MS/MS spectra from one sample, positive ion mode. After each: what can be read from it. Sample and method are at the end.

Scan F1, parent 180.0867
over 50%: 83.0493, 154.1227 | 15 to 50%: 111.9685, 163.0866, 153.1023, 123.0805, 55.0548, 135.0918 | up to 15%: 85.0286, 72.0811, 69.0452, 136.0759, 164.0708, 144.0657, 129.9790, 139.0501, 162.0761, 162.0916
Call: Assigned ions: 162.0761 C6H12NO4+, 144.0657 C6H10NO3+, 85.0286 C4H5O2+, 83.0493 C5H7O+, 72.0811 C4H10N+, 55.0548 C4H7+. Tentative composition C6H14NO5+. Some main peaks are unassigned, so the spectrum may be mixed. Retention 2.9 min.

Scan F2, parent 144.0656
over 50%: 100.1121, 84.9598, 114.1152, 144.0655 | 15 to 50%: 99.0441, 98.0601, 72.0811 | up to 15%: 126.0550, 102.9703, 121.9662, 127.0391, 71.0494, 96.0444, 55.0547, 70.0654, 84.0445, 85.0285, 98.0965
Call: Ion formula C6H10NO3+; adduct and structure open. This scan alone may not settle the call. Some main peaks are unassigned, so the spectrum may be mixed. Retention 3.0 min.

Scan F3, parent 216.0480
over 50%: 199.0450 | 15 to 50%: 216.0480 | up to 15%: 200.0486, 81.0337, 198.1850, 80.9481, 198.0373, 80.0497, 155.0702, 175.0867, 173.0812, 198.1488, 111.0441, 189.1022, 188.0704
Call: Fragments: 198.0373 C12H8NS+, 81.0337 C5H5O+. [M+H]+ of C12H9NOS; best candidate, uncertain: 10H-phenothiazine 5-oxide, O=S1c2ccccc2Nc2ccccc21. Class: Benzothiazines. Retention 3.0 min.
Candidates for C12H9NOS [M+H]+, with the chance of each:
- 0.67 10H-phenothiazine 5-oxide, O=S1c2ccccc2Nc2ccccc21
- 0.10 10-oxido-10H-phenothiazin-10-ium, [O-][NH+]1c2ccccc2Sc2ccccc21
- 0.23 not listed

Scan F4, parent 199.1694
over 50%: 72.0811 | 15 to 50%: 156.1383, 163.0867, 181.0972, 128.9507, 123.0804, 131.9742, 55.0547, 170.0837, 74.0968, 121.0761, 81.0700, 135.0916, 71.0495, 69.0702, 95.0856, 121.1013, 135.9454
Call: Assigned ions: 81.0700 C6H9+, 71.0495 C4H7O+, 69.0702 C5H9+, 55.0547 C4H7+. C12H23O2+; most likely C12H22O2 as [M+H]+. No structure assigned. Some main peaks are unassigned, so the spectrum may be mixed. Retention 2.9 min.

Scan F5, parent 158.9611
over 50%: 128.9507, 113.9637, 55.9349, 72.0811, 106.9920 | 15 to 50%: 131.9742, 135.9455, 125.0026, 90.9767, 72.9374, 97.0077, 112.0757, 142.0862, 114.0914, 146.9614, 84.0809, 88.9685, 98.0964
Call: Reads as inorganic or metal-containing ion. Retention 2.8 min.

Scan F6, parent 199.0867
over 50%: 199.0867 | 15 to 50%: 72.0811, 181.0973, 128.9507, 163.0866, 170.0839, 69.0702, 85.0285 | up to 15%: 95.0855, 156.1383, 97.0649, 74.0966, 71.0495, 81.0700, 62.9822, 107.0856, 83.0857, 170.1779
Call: Tentative composition C12H11N2O+. Retention 3.0 min.

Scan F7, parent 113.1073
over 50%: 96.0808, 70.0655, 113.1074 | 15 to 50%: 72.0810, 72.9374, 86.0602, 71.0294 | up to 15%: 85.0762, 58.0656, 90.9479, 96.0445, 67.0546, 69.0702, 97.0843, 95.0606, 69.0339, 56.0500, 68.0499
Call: Main product ions: 96.0808 C6H10N+, 72.0810 C4H10N+, 70.0655 C4H8N+. C6H13N2+; most likely C6H12N2 as [M+H]+. No structure assigned. Retention 3.0 min.

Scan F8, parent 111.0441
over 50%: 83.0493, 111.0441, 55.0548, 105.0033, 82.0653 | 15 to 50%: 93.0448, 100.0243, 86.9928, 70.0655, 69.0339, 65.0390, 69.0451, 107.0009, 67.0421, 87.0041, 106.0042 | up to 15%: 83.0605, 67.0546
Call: Losses from the precursor: CO to 83.0493, C2H2O to 69.0339, CO2 to 67.0546, CH2O2 to 65.0390. Fragments with one fitting formula: 83.0493 C5H7O+, 69.0451 C3H5N2+, 69.0339 C4H5O+, 67.0546 C5H7+, 65.0390 C5H5+. Retention 3.0 min.

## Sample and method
Species: Homo sapiens
Acquired on: Q Exactive
Material: human milk
